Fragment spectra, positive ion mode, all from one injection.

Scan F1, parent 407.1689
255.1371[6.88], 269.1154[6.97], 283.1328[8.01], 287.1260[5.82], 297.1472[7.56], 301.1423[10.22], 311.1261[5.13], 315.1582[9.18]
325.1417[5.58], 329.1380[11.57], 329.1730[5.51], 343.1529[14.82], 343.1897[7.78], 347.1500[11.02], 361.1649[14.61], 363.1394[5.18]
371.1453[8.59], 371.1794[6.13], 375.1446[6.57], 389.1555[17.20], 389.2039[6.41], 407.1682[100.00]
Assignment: Ion C21H27O8+, likely [M+H]+ of C21H26O8; structure open. RT 5.7 min.
Peak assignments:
  m/z 255.1371 C17H19O2+
  m/z 269.1154 C17H17O3+
  m/z 287.1260 C17H19O4+
  m/z 297.1472 C19H21O3+
  m/z 301.1423 C18H21O4+
  m/z 311.1261 C19H19O4+ (loss of C2H8O4)
  m/z 315.1582 C19H23O4+ (loss of C2H4O4)
  m/z 325.1417 C20H21O4+ (loss of CH6O4)
  m/z 329.1730 C20H25O4+ (loss of CH2O4)
  m/z 343.1529 C20H23O5+ (loss of CH2O2 + H2O)
  m/z 407.1682 C21H27O8+ (precursor)

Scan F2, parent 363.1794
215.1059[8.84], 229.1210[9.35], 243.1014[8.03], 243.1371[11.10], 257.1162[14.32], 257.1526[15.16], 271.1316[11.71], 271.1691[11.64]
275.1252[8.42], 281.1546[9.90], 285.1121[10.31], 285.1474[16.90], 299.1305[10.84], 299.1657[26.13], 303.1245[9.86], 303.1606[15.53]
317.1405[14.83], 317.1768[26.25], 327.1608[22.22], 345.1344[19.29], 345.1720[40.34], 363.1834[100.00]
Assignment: No annotation. RT 6.1 min.

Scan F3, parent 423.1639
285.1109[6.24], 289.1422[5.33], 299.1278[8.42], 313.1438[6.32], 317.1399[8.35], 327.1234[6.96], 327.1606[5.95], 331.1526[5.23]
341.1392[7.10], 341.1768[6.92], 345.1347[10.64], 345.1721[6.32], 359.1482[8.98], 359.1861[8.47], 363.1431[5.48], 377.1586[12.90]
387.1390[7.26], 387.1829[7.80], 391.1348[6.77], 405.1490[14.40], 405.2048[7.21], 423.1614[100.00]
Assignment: Ion C21H27O9+, likely [M+H]+ of C21H26O9; structure open. RT 5.5 min.

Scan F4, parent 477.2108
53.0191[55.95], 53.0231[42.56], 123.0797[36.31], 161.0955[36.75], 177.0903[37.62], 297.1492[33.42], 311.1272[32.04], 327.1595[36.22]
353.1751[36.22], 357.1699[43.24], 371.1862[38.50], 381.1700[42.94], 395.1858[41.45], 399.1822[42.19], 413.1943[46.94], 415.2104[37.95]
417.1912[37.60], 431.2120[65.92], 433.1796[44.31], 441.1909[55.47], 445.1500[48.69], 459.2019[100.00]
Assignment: Ion formula probably C25H33O9+. RT 6.2 min.

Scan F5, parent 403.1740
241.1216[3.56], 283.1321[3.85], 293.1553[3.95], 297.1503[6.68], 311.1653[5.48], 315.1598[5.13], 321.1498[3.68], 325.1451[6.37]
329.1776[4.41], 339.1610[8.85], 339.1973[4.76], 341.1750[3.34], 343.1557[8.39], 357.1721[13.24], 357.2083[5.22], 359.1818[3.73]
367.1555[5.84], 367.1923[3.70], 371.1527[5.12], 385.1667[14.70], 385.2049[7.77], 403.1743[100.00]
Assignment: Ion formula probably C22H27O7+. This ion alone may not settle the call. RT 6.0 min.

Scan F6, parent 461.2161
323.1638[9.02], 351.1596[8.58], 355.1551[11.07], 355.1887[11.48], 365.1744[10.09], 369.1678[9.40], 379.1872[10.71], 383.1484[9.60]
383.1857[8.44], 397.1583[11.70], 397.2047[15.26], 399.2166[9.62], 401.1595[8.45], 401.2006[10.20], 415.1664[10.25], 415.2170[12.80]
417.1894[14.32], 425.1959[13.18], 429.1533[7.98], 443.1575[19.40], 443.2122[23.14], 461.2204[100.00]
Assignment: Ion formula probably C25H33O8+. RT 6.3 min.

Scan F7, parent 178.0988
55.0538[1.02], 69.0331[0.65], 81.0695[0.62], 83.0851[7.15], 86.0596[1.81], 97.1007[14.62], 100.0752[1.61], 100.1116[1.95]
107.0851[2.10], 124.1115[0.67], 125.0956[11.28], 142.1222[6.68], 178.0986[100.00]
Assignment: Tentatively 8-chlorooctanamide, NC(=O)CCCCCCCCl (C8H16ClNO, [M+H]+). Likely class: Fatty Acyls. RT 5.9 min.
Candidates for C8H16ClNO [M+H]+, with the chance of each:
  8-chlorooctanamide, NC(=O)CCCCCCCCl (0.64)
  none of these (0.36)
Peak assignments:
  m/z 55.0538 C4H7+
  m/z 69.0331 C4H5O+
  m/z 81.0695 C6H9+ (loss of C2H8ClNO)
  m/z 83.0851 C6H11+ (loss of C2H6ClNO)
  m/z 86.0596 C4H8NO+ (loss of C4H9Cl)
  m/z 97.1007 C7H13+ (loss of CH4ClNO)
  m/z 100.0752 C5H10NO+ (loss of C3H7Cl)
  m/z 100.1116 C6H14N+ (loss of C2H3ClO)
  m/z 124.1115 C8H14N+ (loss of H3ClO)
  m/z 142.1222 C8H16NO+ (loss of HCl)
  m/z 178.0986 C8H17ClNO+ (precursor)

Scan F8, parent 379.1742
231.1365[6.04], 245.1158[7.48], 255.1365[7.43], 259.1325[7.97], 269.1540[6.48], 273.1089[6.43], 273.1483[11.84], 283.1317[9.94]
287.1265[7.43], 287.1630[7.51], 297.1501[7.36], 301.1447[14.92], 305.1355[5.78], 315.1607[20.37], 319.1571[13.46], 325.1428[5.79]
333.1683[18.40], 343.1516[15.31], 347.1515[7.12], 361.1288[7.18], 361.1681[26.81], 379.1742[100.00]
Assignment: Ion C20H27O7+, likely [M+H]+ of C20H26O7; structure open. RT 5.9 min.

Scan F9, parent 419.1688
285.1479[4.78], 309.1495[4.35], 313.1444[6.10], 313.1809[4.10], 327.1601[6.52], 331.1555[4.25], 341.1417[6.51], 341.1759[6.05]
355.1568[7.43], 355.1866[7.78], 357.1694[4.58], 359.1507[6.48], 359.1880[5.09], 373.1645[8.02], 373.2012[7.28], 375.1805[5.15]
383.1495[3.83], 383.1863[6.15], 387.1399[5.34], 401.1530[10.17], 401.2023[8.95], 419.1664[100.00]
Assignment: Ion formula probably C22H27O8+. This scan alone may not settle the call. RT 6.1 min.

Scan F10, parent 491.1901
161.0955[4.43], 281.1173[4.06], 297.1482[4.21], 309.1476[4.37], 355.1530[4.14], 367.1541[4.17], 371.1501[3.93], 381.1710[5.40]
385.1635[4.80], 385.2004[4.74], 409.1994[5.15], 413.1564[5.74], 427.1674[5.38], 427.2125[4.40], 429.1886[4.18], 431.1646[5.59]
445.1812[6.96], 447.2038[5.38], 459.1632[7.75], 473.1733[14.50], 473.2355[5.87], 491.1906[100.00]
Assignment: Ion formula probably C25H31O10+. RT 5.7 min.

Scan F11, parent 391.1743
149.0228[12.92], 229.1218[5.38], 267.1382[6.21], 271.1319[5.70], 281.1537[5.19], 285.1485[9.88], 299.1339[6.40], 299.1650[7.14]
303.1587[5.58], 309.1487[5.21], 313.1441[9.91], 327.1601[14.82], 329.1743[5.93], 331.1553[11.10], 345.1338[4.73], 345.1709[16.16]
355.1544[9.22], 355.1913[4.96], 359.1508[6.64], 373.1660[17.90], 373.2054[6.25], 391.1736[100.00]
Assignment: Ion C21H27O7+, likely [M+H]+ of C21H26O7; structure open. RT 6.0 min.

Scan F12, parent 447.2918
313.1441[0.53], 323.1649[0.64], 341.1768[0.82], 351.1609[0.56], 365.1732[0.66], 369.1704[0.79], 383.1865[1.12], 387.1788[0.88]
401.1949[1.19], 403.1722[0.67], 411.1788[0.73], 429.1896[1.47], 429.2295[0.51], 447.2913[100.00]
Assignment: The ion is C21H44NaO8+. This ion alone may not settle the call. RT 6.3 min.

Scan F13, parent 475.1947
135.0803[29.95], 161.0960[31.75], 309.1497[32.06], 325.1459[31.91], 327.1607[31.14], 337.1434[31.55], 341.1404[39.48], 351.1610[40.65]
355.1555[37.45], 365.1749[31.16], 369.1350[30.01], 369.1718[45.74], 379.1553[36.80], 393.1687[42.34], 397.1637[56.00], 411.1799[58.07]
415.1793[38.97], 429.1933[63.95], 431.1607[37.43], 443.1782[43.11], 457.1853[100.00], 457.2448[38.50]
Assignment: Fragments with one fitting formula: 135.0803 C9H11O+. RT 5.5 min.

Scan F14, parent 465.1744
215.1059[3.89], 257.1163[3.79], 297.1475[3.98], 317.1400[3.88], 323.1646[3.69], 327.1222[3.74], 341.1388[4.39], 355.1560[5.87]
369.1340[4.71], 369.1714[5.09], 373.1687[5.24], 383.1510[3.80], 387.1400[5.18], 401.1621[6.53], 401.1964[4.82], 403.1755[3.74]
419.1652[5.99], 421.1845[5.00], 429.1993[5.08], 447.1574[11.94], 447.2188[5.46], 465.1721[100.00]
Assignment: Ion formula probably C23H29O10+. This scan alone may not settle the call. RT 5.5 min.

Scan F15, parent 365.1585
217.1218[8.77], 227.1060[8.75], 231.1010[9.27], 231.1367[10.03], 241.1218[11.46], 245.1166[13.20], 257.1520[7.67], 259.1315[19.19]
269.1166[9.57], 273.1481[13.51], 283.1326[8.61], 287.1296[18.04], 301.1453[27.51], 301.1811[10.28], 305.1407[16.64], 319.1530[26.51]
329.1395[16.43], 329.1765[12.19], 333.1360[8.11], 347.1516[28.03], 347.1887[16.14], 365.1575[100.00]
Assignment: Ion C19H25O7+, likely [M+H]+ of C19H24O7; structure open. RT 5.9 min.
Peak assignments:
  m/z 217.1218 C14H17O2+
  m/z 227.1060 C15H15O2+
  m/z 231.1010 C14H15O3+
  m/z 231.1367 C15H19O2+
  m/z 241.1218 C16H17O2+
  m/z 245.1166 C15H17O3+
  m/z 257.1520 C17H21O2+
  m/z 259.1315 C16H19O3+
  m/z 269.1166 C17H17O3+ (loss of C2H8O4)
  m/z 273.1481 C17H21O3+ (loss of C2H4O4)
  m/z 283.1326 C18H19O3+ (loss of CH6O4)
  m/z 319.1530 C18H23O5+ (loss of CH2O2)
  m/z 365.1575 C19H25O7+ (precursor)

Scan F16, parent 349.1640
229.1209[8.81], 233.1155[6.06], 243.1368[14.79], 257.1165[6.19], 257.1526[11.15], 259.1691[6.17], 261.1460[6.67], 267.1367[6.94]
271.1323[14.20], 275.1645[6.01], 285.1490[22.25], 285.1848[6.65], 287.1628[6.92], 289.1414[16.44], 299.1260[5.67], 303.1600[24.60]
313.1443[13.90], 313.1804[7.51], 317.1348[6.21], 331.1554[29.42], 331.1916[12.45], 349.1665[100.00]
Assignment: Precursor loses C2H4O2 to 289.1414. RT 6.2 min.

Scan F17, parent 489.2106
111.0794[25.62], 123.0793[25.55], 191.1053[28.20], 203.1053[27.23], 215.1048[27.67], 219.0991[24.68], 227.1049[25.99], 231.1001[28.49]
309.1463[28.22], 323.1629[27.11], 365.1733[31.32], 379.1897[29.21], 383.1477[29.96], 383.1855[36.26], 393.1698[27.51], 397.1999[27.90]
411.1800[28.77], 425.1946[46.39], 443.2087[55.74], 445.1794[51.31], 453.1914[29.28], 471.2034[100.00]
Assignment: Ion formula probably C26H33O9+. RT 5.9 min.

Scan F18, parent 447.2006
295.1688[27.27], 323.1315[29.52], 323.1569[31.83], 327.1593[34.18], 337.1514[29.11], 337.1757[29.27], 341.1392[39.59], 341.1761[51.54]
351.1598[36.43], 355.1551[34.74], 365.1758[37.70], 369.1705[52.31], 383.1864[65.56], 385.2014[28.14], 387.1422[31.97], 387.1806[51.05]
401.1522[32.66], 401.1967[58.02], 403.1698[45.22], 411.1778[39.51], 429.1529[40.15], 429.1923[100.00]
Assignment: The ion is C24H31O8+. This scan alone may not settle the call. RT 6.0 min.

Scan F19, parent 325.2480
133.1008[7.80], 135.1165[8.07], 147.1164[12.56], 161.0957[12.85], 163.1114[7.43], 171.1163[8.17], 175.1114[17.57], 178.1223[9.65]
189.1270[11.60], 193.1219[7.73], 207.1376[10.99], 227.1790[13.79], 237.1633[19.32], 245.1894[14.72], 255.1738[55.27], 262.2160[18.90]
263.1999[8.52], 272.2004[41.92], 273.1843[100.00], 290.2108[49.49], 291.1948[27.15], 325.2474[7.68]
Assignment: Ion formula probably C18H33N2O3+. This ion alone may not settle the call. RT 6.1 min.

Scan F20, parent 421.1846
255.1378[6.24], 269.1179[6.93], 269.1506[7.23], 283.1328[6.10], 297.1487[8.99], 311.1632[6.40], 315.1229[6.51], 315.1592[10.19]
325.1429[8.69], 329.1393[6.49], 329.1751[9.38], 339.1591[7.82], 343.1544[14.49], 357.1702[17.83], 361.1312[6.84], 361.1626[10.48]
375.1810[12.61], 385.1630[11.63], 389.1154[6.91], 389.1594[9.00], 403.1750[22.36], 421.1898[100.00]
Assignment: Precursor loses 2 H2O to 385.1630, C2H4O2 to 361.1626. RT 5.9 min.

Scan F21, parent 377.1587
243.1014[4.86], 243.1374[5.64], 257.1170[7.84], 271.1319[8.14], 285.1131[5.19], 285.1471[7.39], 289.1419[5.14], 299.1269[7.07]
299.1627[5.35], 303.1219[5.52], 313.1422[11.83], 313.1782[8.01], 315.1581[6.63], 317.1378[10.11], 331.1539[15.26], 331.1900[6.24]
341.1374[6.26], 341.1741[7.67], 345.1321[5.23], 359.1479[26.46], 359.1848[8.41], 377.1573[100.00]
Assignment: Ion C20H25O7+, likely [M+H]+ of C20H24O7; structure open. RT 6.1 min.
Peak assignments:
  m/z 243.1014 C15H15O3+
  m/z 243.1374 C16H19O2+
  m/z 257.1170 C16H17O3+
  m/z 271.1319 C17H19O3+
  m/z 285.1471 C18H21O3+ (loss of C2H4O4)
  m/z 289.1419 C17H21O4+ (loss of C3H4O3)
  m/z 299.1269 C18H19O4+ (loss of C2H6O3)
  m/z 299.1627 C19H23O3+ (loss of CH2O4)
  m/z 303.1219 C17H19O5+ (loss of C3H6O2)
  m/z 313.1422 C19H21O4+ (loss of CH2O2 + H2O)
  m/z 315.1581 C19H23O4+ (loss of CH2O3)
  m/z 317.1378 C18H21O5+ (loss of C2H4O2)
  m/z 341.1374 C20H21O5+ (loss of 2 H2O)
  m/z 345.1321 C19H21O6+ (loss of CH4O)
  m/z 359.1479 C20H23O6+ (loss of H2O)
  m/z 377.1573 C20H25O7+ (precursor)

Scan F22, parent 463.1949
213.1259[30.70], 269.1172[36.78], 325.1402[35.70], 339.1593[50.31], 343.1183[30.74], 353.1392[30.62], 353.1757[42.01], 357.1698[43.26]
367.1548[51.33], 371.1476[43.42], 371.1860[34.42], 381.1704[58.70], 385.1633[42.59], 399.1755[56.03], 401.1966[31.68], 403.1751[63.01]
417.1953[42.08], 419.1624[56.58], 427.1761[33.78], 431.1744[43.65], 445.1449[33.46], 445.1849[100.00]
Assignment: Ion formula probably C24H31O9+. RT 5.8 min.

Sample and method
Source given for the study: environmental samples
Acquired on: Q Exactive
This injection: setting: California Current Ecosystem, deep water (>500 m); material: deep seawater dissolved organic matter
Project: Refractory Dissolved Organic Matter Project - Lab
Keywords: dissolved organic matter
MassIVE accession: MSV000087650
